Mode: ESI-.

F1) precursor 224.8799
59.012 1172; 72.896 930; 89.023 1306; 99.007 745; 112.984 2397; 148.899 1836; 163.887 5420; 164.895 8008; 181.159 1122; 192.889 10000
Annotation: Reads as inorganic or metal-containing ion. Estimated probability 0.80. The spectrum may be mixed. It comes off at 22.3 min. CE 21.5.

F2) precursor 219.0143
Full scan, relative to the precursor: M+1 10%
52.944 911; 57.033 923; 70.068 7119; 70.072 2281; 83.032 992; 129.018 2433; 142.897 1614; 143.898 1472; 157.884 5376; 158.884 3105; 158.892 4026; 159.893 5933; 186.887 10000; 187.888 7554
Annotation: Reads as inorganic or metal-containing ion. Estimated probability 0.80. It comes off at 22.3 min. CE 21.5.

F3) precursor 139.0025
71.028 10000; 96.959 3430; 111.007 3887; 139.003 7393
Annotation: Reads as inorganic or metal-containing ion. A better scan would help confirm this. Estimated probability 0.78. It comes off at 22.3 min. CE 21.5.

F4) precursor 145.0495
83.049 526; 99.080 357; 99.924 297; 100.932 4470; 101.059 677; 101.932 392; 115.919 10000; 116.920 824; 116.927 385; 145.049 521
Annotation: Reads as inorganic or metal-containing ion. Estimated probability 0.80. The spectrum may be mixed. It comes off at 22.3 min. CE 21.5.

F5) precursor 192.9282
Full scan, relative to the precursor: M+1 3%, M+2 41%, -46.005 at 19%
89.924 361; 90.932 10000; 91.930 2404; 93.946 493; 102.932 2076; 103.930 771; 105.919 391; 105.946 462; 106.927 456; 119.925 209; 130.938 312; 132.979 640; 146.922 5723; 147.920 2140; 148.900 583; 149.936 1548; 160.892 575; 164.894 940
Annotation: Reads as inorganic or metal-containing ion. Estimated probability 0.80. It comes off at 22.3 min. CE 21.5.

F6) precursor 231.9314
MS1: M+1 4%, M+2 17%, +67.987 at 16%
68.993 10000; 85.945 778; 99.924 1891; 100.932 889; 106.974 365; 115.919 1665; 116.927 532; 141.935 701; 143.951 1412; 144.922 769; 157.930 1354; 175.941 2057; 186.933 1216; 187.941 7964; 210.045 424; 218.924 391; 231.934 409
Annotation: Reads as inorganic or metal-containing ion. Estimated probability 0.80. It comes off at 22.3 min. CE 21.5.

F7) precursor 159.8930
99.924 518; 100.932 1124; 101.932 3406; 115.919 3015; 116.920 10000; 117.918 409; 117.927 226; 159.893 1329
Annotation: Reads as inorganic or metal-containing ion. Estimated probability 0.80. The spectrum may be mixed. It comes off at 22.3 min. CE 21.5.

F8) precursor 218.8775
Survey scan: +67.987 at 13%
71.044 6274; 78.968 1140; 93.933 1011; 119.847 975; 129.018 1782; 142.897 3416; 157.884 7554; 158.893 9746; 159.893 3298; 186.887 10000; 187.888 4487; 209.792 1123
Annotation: Reads as inorganic or metal-containing ion. Estimated probability 0.80. It comes off at 22.3 min. CE 21.5.

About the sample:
Source: Solanum lycopersicum
Acquired on: Thermo Q Exactive Plus Orbitrap
Sample: treatment: hypoxia (48 h waterlogging); material: roots; extract: isopropanol/chloroform/methanol lipid extraction; strain: Moneymaker; method: C30 reversed phase, negative mode; chromatography: Reversed phase; Thermo Accucore C30 (150 x 2.1mm,2.6um)
Study: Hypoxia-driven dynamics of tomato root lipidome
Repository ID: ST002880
